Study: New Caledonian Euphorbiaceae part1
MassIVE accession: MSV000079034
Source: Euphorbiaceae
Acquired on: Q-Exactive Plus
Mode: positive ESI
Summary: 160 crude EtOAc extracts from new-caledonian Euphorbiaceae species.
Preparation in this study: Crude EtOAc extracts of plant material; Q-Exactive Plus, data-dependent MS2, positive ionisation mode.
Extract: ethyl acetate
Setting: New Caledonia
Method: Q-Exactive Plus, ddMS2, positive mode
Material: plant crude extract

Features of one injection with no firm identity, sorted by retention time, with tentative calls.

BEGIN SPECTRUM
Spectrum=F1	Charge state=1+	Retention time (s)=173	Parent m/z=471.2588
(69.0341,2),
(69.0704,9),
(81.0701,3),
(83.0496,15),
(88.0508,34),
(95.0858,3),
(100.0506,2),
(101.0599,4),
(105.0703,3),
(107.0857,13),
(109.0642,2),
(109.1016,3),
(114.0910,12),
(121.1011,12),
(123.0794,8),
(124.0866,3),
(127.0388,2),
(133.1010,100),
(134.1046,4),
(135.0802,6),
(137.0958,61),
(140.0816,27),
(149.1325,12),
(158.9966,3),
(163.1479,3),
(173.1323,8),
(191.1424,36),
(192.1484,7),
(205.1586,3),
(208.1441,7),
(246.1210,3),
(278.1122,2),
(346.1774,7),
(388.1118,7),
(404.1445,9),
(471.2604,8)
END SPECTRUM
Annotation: Fragments with one fitting formula: 173.1323 C13H17+, 149.1325 C11H17+, 140.0816 C6H10N3O+, 137.0958 C9H13O+, 135.0802 C9H11O+, 114.0910 C6H12NO+, 107.0857 C8H11+, 83.0496 C5H7O+, 69.0704 C5H9+.

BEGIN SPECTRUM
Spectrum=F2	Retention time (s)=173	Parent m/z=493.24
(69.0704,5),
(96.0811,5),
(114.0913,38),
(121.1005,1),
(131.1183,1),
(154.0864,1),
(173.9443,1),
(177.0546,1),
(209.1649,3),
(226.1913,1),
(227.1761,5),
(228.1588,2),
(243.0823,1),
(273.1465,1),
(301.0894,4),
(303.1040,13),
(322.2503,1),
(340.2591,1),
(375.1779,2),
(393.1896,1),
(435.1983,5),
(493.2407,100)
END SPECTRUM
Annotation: Fragments with one fitting formula: 114.0913 C6H12NO+, 96.0811 C6H10N+, 69.0704 C5H9+.

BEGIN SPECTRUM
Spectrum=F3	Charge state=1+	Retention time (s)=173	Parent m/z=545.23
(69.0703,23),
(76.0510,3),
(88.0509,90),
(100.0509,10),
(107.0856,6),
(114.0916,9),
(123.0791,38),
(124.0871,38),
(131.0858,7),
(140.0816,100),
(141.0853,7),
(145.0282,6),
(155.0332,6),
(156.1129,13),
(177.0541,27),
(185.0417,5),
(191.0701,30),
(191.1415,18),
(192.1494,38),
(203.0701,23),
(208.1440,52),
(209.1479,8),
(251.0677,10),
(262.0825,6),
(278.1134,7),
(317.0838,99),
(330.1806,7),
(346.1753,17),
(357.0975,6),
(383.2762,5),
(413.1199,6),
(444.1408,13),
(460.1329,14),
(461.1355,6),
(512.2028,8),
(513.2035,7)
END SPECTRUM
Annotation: Fragments with one fitting formula: 156.1129 C7H14N3O+, 140.0816 C6H10N3O+, 131.0858 C10H11+, 124.0871 C6H10N3+, 114.0916 C6H12NO+, 107.0856 C8H11+, 100.0509 C3H6N3O+, 69.0703 C5H9+.

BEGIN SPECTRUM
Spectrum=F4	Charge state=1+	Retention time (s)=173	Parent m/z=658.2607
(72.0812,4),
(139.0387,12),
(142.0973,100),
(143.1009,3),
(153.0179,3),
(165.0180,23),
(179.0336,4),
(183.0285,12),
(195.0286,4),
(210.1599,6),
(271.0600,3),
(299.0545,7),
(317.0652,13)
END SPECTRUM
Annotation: Fragments with one fitting formula: 165.0180 C8H5O4+, 142.0973 C6H12N3O+, 139.0387 C7H7O3+.

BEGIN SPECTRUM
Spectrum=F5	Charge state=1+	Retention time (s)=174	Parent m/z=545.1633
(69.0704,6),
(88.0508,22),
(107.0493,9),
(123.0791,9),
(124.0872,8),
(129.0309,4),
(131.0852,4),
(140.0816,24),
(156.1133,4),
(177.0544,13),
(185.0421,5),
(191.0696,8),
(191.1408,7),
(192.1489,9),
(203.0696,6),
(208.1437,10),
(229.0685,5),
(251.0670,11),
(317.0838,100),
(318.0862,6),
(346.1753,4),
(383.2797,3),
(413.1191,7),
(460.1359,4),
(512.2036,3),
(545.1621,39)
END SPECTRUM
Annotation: Fragments with one fitting formula: 140.0816 C6H10N3O+, 124.0872 C6H10N3+, 107.0493 C7H7O+, 69.0704 C5H9+.

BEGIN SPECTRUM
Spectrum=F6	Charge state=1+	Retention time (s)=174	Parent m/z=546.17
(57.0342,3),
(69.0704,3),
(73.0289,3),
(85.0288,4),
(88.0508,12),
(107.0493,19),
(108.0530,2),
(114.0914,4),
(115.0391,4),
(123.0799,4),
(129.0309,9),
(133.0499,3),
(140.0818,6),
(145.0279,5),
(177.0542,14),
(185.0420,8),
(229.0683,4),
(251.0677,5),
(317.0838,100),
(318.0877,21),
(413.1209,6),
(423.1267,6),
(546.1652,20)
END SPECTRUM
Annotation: Fragments with one fitting formula: 140.0818 C6H10N3O+, 107.0493 C7H7O+.

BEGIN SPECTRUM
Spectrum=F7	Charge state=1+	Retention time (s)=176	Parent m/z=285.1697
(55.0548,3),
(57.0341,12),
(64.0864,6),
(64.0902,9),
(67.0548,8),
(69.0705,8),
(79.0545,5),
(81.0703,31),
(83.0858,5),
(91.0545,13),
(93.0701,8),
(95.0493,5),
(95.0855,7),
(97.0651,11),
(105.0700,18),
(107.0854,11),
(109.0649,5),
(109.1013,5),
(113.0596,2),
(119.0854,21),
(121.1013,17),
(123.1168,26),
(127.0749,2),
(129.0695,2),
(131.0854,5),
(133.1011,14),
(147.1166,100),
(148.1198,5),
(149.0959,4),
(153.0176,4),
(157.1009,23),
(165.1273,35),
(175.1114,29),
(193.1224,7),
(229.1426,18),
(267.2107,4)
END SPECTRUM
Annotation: Fragments with one fitting formula: 165.1273 C11H17O+, 147.1166 C11H15+, 123.1168 C9H15+, 119.0854 C9H11+, 107.0854 C8H11+, 105.0700 C8H9+, 97.0651 C6H9O+, 95.0855 C7H11+, 93.0701 C7H9+, 91.0545 C7H7+, 81.0703 C6H9+, 67.0548 C5H7+.

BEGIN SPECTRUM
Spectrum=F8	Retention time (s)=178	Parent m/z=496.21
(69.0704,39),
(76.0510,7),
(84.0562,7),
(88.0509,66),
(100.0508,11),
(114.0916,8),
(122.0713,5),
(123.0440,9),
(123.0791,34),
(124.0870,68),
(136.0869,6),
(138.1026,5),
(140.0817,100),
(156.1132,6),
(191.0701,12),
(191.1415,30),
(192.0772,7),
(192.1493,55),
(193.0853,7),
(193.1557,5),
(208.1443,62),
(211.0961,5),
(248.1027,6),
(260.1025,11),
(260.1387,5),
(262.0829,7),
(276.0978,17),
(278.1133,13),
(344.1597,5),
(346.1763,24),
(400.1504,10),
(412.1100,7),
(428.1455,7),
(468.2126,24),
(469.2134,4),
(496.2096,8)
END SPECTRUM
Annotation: Fragments with one fitting formula: 156.1132 C7H14N3O+, 140.0817 C6H10N3O+, 138.1026 C7H12N3+, 136.0869 C7H10N3+, 124.0870 C6H10N3+, 123.0440 C7H7O2+, 122.0713 C6H8N3+, 114.0916 C6H12NO+, 100.0508 C3H6N3O+, 84.0562 C3H6N3+, 69.0704 C5H9+.

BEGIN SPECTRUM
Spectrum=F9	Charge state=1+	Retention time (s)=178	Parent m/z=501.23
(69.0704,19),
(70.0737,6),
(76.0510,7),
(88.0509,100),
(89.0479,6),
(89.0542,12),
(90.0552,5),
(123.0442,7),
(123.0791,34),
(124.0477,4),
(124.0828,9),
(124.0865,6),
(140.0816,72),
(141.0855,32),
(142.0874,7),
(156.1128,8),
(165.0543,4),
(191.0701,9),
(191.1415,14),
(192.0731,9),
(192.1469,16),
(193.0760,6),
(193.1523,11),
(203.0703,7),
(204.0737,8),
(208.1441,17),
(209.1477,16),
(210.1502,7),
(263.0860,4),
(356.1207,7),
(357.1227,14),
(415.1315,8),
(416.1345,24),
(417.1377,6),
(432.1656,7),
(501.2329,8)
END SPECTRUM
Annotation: Fragments with one fitting formula: 156.1128 C7H14N3O+, 140.0816 C6H10N3O+, 123.0442 C7H7O2+, 69.0704 C5H9+.

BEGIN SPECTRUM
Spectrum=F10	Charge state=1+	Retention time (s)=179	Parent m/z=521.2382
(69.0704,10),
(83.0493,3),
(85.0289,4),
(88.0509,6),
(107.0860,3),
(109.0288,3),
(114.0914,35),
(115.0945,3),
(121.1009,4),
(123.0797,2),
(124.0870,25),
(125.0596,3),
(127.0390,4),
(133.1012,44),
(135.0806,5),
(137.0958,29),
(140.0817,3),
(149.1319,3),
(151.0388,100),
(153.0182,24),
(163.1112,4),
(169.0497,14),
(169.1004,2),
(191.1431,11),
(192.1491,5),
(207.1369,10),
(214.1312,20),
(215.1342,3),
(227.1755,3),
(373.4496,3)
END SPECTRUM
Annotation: Fragments with one fitting formula: 169.0497 C8H9O4+, 151.0388 C8H7O3+, 137.0958 C9H13O+, 124.0870 C6H10N3+, 114.0914 C6H12NO+, 69.0704 C5H9+.

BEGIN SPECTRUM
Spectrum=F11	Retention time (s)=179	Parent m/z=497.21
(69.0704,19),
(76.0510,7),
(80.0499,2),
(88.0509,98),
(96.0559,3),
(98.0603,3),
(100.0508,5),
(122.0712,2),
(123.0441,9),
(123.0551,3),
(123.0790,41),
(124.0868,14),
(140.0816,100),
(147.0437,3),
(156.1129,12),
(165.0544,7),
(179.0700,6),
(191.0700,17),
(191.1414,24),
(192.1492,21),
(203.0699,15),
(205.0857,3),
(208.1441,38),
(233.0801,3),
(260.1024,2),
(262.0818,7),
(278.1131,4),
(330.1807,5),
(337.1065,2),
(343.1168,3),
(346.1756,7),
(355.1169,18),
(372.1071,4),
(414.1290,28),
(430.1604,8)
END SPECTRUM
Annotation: Fragments with one fitting formula: 156.1129 C7H14N3O+, 140.0816 C6H10N3O+, 124.0868 C6H10N3+, 123.0441 C7H7O2+, 100.0508 C3H6N3O+, 69.0704 C5H9+.

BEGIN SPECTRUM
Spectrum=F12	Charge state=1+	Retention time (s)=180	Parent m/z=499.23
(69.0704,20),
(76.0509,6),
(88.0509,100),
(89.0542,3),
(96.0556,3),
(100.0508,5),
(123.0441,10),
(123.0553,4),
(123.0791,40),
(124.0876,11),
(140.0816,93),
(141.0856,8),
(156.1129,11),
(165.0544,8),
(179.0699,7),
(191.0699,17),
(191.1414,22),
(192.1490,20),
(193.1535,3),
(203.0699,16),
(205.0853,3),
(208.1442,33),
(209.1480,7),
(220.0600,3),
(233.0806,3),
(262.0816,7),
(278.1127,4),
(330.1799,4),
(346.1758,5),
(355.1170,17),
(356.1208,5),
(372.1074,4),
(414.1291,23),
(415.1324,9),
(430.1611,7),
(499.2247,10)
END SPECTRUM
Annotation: Fragments with one fitting formula: 156.1129 C7H14N3O+, 140.0816 C6H10N3O+, 123.0441 C7H7O2+, 69.0704 C5H9+.

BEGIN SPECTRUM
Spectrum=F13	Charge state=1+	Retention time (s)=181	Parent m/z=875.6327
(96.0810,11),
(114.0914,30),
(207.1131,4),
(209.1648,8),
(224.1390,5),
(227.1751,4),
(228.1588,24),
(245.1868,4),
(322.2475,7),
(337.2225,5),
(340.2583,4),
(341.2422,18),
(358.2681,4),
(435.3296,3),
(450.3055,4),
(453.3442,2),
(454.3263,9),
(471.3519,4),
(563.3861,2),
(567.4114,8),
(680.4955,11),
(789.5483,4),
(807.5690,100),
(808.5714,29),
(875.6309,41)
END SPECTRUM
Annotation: Fragments with one fitting formula: 114.0914 C6H12NO+, 96.0810 C6H10N+.

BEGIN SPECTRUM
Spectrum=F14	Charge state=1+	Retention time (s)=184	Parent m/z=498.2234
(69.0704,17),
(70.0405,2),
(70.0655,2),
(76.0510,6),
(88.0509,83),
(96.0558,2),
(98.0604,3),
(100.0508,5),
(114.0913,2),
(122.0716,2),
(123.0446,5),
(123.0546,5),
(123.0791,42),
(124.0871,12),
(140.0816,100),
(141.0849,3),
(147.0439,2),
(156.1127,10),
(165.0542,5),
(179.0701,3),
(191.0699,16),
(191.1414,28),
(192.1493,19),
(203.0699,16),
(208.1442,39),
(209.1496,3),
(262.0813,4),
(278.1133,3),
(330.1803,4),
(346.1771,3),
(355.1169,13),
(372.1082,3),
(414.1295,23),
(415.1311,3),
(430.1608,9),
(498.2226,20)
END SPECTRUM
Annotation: Fragments with one fitting formula: 140.0816 C6H10N3O+, 124.0871 C6H10N3+, 123.0446 C7H7O2+, 100.0508 C3H6N3O+, 69.0704 C5H9+.

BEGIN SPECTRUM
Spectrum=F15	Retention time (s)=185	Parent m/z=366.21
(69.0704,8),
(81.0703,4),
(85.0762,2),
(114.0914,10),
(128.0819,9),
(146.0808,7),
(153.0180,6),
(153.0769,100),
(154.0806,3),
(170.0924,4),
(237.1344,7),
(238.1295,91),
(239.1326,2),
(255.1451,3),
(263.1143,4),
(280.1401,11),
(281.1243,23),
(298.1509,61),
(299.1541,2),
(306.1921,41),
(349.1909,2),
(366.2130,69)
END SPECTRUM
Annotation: Fragments with one fitting formula: 153.0769 C6H9N4O+, 146.0808 C6H12NO3+, 128.0819 C5H10N3O+, 114.0914 C6H12NO+, 69.0704 C5H9+.

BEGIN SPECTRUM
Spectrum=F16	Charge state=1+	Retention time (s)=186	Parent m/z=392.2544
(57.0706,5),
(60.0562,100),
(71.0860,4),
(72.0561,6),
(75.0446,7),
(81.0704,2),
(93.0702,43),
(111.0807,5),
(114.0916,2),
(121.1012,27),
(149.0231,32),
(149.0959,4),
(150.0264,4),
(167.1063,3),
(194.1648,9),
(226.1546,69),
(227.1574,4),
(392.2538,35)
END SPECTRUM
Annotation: Fragments with one fitting formula: 149.0231 C8H5O3+, 111.0807 C7H11O+, 93.0702 C7H9+, 75.0446 C3H7O2+, 72.0561 C2H6N3+. Often a marker: 149.0231 (phthalate); isomers are possible.
